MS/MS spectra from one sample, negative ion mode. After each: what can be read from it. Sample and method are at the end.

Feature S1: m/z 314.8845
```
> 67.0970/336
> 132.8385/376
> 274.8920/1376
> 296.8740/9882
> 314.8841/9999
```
Reads as inorganic or metal-containing ion. Confidence 0.65. Observed at 1326 s. CE 35.

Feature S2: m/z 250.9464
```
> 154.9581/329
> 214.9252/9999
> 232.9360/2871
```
Reads as inorganic or metal-containing ion. Confidence 0.80. Observed at 1329 s. CE 35.

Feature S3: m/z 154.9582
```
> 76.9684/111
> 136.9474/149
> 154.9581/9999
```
Reads as inorganic or metal-containing ion. A better scan would help confirm this. Confidence 0.78. Observed at 1306 s. CE 35.

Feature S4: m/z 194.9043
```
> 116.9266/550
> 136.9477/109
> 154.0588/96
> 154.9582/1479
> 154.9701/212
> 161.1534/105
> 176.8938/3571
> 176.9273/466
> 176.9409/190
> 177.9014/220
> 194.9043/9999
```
Reads as inorganic or metal-containing ion. Confidence 0.80. Observed at 1313 s. CE 35.

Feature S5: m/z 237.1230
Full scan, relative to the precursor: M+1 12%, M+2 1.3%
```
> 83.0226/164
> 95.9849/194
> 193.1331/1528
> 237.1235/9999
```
Tentative composition C12H17N2O3-. A better scan would help confirm this. Observed at 1339 s. CE 35.

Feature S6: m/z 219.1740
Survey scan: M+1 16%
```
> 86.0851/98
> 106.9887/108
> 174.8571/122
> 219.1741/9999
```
Tentative composition C15H23O-. Observed at 1322 s. CE 35.

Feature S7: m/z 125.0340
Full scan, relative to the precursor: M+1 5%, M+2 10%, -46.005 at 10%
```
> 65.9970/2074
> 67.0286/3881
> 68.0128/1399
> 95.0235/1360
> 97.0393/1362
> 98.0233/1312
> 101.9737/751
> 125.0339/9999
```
Precursor loses HCN to 98.0233, CO to 97.0393, CH2O to 95.0235. Observed at 1342 s. CE 35.

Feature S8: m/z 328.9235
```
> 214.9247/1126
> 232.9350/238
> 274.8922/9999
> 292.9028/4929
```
Reads as inorganic or metal-containing ion. Confidence 0.80. Observed at 1299 s. CE 35.

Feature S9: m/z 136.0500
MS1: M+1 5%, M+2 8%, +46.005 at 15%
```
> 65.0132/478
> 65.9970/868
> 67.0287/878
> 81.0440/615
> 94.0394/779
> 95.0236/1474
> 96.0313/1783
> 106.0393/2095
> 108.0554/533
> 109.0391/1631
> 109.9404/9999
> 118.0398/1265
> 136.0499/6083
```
Precursor loses H2O to 118.0398, HCN to 109.0391, CH2O to 106.0393. Observed at 1316 s. CE 35.

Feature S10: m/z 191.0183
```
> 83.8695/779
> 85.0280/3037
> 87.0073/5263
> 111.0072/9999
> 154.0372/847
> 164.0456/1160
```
The ion is C6H7O7-. A better scan would help confirm this. Much of the strong signal is not assigned to this ion. The spectrum may be mixed. Observed at 1299 s. CE 35.

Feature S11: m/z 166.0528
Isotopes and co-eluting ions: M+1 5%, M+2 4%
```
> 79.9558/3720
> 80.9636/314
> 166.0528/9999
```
Reads as inorganic or metal-containing ion. A better scan would help confirm this. Confidence 0.78. Observed at 1329 s. CE 35.

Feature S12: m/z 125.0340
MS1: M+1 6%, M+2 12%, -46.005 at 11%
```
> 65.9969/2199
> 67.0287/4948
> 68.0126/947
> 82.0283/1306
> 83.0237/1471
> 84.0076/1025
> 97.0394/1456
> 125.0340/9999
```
Precursor loses CO to 97.0394, C2H2O to 83.0237, HNCO to 82.0283. Observed at 1319 s. CE 35.

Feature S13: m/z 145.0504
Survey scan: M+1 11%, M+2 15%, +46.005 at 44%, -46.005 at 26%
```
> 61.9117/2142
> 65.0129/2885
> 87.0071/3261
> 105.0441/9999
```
Tentative composition C6H9O4-. Much of the strong signal is not assigned to this ion. Observed at 1296 s. CE 40.

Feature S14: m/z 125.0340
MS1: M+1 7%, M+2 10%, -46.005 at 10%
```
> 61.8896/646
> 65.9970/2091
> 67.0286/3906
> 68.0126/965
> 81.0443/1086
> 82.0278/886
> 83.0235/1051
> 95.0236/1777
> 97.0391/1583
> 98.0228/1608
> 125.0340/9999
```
Precursor loses HCN to 98.0228, CO to 97.0391, CH2O to 95.0236, CO2 to 81.0443. Observed at 1293 s. CE 35.

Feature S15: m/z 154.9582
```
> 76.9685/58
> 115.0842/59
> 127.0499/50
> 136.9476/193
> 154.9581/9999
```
Reads as inorganic or metal-containing ion. Confidence 0.80. Observed at 1332 s. CE 35.

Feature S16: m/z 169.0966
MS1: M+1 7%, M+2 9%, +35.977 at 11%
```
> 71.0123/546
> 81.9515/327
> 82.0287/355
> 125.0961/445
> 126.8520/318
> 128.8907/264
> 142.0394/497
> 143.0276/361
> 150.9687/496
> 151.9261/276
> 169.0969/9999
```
Tentative composition C8H13N2O2-. The call may need more than this one scan. Observed at 1339 s. CE 35.

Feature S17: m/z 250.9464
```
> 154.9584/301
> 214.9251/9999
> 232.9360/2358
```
Reads as inorganic or metal-containing ion. Confidence 0.80. Observed at 1303 s. CE 35.

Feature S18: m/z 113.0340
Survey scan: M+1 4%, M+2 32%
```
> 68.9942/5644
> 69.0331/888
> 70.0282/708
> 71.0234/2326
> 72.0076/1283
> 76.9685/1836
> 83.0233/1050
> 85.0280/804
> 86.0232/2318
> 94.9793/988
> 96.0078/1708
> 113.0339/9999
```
Precursor loses NH3 to 96.0078, HCN to 86.0232, CH2O to 83.0233, C2H2O to 71.0234. Observed at 1339 s. CE 35.

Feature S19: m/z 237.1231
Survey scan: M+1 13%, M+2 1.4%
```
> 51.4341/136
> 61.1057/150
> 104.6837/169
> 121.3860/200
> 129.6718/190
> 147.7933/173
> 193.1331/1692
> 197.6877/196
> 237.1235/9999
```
The ion is C12H17N2O3-. A better scan would help confirm this. Observed at 1286 s. CE 35.

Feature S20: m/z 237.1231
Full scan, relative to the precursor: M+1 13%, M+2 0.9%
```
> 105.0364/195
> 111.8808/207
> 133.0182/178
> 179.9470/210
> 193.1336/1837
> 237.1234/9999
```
Tentative composition C12H17N2O3-. Confidence 0.55. Observed at 1312 s. CE 35.
Peak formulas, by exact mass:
193.1336 C11H17N2O- (CO2 lost)
237.1234 C12H17N2O3- (precursor)

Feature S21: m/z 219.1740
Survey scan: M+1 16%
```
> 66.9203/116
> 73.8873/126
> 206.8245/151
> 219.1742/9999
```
Tentative composition C15H23O-. Observed at 1283 s. CE 35.

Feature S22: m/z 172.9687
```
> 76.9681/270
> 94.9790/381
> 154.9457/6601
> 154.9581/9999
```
Reads as inorganic or metal-containing ion. Confidence 0.80. The spectrum may be mixed. Observed at 1287 s. CE 35.

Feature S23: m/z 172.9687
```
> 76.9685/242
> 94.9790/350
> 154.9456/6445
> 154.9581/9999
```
Reads as inorganic or metal-containing ion. Confidence 0.80. The spectrum may be mixed. Observed at 1312 s. CE 35.

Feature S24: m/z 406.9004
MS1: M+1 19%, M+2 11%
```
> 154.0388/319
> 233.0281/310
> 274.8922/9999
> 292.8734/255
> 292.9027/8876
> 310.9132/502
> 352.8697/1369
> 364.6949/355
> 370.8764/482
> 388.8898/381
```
Reads as inorganic or metal-containing ion. Confidence 0.80. Observed at 1290 s. CE 35.

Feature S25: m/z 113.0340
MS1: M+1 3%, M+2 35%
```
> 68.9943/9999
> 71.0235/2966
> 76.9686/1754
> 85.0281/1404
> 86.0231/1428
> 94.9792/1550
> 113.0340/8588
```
Precursor loses HCN to 86.0231, C2H2O to 71.0235. Observed at 1306 s. CE 35.

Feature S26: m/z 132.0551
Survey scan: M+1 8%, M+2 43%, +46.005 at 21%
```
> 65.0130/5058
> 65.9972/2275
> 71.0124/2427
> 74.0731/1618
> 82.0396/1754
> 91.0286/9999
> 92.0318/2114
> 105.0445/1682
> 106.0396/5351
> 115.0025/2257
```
Precursor loses HCN to 105.0445. Observed at 1319 s. CE 35.

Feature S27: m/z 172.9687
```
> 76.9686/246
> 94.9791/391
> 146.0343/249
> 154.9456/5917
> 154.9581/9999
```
Reads as inorganic or metal-containing ion. Confidence 0.80. The spectrum may be mixed. Observed at 1342 s. CE 35.

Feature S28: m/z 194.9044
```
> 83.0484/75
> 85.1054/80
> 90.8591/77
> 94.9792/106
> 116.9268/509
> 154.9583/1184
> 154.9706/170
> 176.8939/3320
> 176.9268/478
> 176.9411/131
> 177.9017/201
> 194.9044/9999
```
Reads as inorganic or metal-containing ion. Confidence 0.80. Observed at 1286 s. CE 35.

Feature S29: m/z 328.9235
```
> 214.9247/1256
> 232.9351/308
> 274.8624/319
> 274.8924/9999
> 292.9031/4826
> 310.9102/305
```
Reads as inorganic or metal-containing ion. Confidence 0.80. Observed at 1325 s. CE 35.

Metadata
Species: Mus musculus
Instrument: Thermo Q Exactive Orbitrap
This injection: genotype: wild type; method: HILIC, polarity switching, 13C-glucose tracing; material: placenta; chromatography: HILIC; SeQuant ZIC-HILIC (150 x 2.1mm,5um)
Project: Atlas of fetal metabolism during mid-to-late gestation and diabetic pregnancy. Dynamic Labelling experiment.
